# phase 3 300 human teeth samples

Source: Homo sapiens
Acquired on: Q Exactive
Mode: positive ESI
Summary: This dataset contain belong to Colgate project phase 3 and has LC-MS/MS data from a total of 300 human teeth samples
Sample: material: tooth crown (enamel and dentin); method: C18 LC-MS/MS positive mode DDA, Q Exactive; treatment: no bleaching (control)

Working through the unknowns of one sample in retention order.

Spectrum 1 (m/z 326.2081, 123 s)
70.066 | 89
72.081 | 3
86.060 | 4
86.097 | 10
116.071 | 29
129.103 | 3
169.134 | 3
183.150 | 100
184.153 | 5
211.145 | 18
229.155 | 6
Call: Peaks explained: 211.145 C11H19N2O2+, 183.150 C10H19N2O+, 116.071 C5H10NO2+, 70.066 C4H8N+. Tentatively Pro-Ile-Pro, CCC(C)C(NC(=O)C1CCCN1)C(=O)N1CCCC1C(=O)O or a related isomer (C16H27N3O4, [M+H]+). Confidence 0.50.
Ranked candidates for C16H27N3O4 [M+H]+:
  Pro-Ile-Pro, CCC(C)C(NC(=O)C1CCCN1)C(=O)N1CCCC1C(=O)O 0.39
  Pro-Leu-Pro, CC(C)CC(NC(=O)C1CCCN1)C(=O)N1CCCC1C(=O)O 0.07
  Ile-Pro-Pro, CCC(C)C(N)C(=O)N1CCCC1C(=O)N1CCCC1C(=O)O 0.04
  something else 0.50

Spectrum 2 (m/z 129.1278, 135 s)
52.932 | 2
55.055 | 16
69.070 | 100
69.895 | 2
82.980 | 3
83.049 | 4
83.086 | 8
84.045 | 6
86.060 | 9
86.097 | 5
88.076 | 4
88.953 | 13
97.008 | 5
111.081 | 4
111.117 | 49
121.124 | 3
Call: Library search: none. Candidate ion formulas, none certain: C8H17O+ (score 0.93, explains 48%). Top candidate: [M+H]+ of C8H16O. Under C8H17O+: main product ions: 111.117 C8H15+, 83.086 C6H11+, 69.070 C5H9+, 55.055 C4H7+. Neutral losses: H2O to 111.117.

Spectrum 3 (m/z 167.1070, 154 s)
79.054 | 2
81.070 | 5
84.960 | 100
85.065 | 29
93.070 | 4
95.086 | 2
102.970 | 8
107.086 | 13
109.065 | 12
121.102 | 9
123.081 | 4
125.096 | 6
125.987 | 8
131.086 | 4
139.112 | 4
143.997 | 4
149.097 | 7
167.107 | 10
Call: Fragments: 107.086 C8H11+, 85.065 C5H9O+. Likely formula C10H14O2 ([M+H]+, ion C10H15O2+). Some main peaks are unassigned, so the spectrum may be mixed.

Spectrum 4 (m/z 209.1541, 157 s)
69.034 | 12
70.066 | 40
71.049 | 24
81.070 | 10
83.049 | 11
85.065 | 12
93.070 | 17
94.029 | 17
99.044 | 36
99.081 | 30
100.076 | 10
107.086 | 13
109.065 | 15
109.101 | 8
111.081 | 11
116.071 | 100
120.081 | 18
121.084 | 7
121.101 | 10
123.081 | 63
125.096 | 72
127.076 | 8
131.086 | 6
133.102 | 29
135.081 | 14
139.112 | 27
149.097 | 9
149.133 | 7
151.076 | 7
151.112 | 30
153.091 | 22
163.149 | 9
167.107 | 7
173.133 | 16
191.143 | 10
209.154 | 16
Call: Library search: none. Formula: undetermined. Neutral losses: 2 H2O to 173.133, C4H8 to 153.091. Low-mass fragments fit 133.102 C10H13+, 125.096 C8H13O+, 99.081 C6H11O+, 93.070 C7H9+, 71.049 C4H7O+.

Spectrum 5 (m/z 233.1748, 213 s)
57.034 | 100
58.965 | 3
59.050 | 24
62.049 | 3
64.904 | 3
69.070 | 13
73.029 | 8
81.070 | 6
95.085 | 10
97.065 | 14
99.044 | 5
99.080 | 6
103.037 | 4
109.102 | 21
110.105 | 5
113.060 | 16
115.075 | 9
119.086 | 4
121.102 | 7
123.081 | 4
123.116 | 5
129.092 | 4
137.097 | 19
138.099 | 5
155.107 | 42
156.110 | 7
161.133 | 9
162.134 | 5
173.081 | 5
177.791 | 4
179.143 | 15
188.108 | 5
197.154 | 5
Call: Fragments: 155.107 C9H15O2+, 109.102 C8H13+, 59.050 C3H7O+, 57.034 C3H5O+. Best ion formula, uncertain: C12H25O4+. Confidence 0.88.

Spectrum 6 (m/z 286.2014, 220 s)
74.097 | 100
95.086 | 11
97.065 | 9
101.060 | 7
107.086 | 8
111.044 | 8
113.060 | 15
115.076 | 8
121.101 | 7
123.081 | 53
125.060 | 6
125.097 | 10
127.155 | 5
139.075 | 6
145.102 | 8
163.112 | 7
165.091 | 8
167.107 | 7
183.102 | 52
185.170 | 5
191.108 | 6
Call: Peaks explained: 183.102 C10H15O3+, 123.081 C8H11O+, 113.060 C6H9O2+, 74.097 C4H12N+. Best ion formula, uncertain: C15H28NO4+. Confidence 0.88.

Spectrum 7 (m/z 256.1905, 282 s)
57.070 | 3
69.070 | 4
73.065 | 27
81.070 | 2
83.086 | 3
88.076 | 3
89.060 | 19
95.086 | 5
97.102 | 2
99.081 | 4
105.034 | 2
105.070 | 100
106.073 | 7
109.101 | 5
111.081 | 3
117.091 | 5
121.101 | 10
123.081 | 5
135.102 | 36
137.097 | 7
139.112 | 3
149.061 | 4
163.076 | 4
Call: Likely formula C14H22O3 ([M+NH4]+, ion C14H26NO3+). Confidence 0.88.
Ranked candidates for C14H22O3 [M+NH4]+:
  CCOCCOCCOC(C)c1ccccc1 (in silico) 0.15
  something else 0.85

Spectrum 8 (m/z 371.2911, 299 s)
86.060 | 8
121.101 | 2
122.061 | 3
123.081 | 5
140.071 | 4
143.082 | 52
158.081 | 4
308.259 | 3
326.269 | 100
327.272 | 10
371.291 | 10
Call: Main product ions: 326.269 C19H36NO3+, 143.082 C6H11N2O2+. Best ion formula, uncertain: C20H39N2O4+. Confidence 0.88.
